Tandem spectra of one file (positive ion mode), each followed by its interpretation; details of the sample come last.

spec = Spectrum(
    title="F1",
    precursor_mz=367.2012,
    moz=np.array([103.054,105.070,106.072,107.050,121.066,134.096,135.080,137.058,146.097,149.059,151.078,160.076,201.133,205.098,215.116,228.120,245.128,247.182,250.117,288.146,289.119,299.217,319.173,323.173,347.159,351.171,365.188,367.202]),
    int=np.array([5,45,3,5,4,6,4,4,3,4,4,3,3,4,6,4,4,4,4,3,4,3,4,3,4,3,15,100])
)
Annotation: Ion C22H27N2O3+, likely [M+H]+ of C22H26N2O3; structure open. tR 2.8 min.
Assigned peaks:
- 103.054: C8H7+
- 105.070: C8H9+
- 107.050: C7H7O+
- 121.066: C8H9O+
- 134.096: C9H12N+
- 135.080: C9H11O+
- 146.097: C10H12N+
- 149.059: C9H9O2+
- 160.076: C10H10NO+
- 205.098: C11H13N2O2+
- 245.128: C14H17N2O2+
- 247.182: C15H23N2O+
- 351.171: C21H23N2O3+ (CH4 lost)
- 367.202: C22H27N2O3+ precursor

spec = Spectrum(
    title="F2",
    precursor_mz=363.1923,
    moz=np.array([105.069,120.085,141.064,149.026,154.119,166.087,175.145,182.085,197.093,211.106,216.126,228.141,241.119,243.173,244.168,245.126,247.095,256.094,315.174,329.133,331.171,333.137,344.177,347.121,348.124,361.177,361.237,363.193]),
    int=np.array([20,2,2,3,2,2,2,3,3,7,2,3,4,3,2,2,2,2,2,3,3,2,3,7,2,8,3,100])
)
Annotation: Best ion formula, uncertain: C19H27N2O5+. tR 2.7 min.

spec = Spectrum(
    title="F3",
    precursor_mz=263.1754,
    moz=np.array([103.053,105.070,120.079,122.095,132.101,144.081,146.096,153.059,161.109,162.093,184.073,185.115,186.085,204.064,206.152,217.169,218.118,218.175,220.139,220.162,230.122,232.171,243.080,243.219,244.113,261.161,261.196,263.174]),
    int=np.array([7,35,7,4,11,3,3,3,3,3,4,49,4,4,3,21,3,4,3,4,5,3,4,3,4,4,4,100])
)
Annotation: Ion C15H23N2O2+, likely [M+H]+ of C15H22N2O2; structure open. tR 2.8 min.

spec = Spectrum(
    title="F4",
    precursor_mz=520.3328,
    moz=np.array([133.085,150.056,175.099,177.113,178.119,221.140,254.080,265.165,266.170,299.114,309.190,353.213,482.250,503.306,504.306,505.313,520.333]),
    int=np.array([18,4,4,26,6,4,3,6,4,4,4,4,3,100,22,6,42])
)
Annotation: [M+NH4]+ of C22H46O12, probably undecaethylene glycol, OCCOCCOCCOCCOCCOCCOCCOCCOCCOCCOCCO. tR 2.7 min.
Ranked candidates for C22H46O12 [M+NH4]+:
- undecaethylene glycol, OCCOCCOCCOCCOCCOCCOCCOCCOCCOCCOCCO (0.81)
- none of these (0.19)
Assigned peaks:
- 133.085: C6H13O3+
- 221.140: C10H21O5+
- 265.165: C12H25O6+
- 503.306: C22H47O12+ (NH3 lost)
- 520.333: C22H50NO12+ precursor

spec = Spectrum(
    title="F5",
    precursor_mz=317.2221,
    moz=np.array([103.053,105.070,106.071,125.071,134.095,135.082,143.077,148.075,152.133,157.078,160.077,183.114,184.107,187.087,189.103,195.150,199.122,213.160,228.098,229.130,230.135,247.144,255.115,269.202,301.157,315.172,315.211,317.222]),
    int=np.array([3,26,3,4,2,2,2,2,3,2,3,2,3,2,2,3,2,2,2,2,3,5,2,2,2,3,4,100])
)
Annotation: Ion C19H29N2O2+, likely [M+H]+ of C19H28N2O2; structure open. tR 2.8 min.
Assigned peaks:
- 105.070: C8H9+
- 125.071: C6H9N2O+
- 134.095: C9H12N+
- 148.075: C9H10NO+
- 187.087: C11H11N2O+
- 189.103: C11H13N2O+
- 195.150: C11H19N2O+
- 199.122: C13H15N2+
- 213.160: C11H21N2O2+
- 247.144: C14H19N2O2+ (C5H10 lost)
- 269.202: C18H25N2+ (CH4O2 lost)
- 317.222: C19H29N2O2+ precursor

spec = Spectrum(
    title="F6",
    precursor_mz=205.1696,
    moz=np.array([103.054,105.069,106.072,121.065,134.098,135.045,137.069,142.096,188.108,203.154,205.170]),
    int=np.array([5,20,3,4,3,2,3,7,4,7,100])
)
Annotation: By mass alone: 105.069 C8H9+, 103.054 C8H7+. tR 2.8 min.

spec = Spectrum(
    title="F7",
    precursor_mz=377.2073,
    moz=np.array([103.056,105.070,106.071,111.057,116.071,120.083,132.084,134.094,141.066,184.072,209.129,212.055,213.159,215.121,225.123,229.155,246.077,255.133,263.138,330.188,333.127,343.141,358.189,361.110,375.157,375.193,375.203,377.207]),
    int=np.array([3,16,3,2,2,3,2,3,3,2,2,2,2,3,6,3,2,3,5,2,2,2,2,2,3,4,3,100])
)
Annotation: Formula candidates: C20H29N2O5+, score 0.12. By mass alone: 116.071 C5H10NO2+, 105.070 C8H9+. tR 2.7 min.

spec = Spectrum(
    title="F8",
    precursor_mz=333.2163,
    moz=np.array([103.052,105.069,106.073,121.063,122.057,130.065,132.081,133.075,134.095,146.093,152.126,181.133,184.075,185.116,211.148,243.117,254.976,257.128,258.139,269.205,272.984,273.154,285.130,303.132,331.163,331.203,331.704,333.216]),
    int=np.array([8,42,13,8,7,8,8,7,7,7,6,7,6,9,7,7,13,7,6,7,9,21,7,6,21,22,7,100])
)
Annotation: Best ion formula, uncertain: C19H29N2O3+. A better scan would help confirm this. tR 2.8 min.

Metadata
Sample origin: Cyanobacteria
Instrument: maXis
Study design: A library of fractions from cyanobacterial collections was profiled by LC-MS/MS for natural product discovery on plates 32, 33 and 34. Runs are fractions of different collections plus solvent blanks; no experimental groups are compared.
Data set: Cyanobacteria Plate 32 33 34
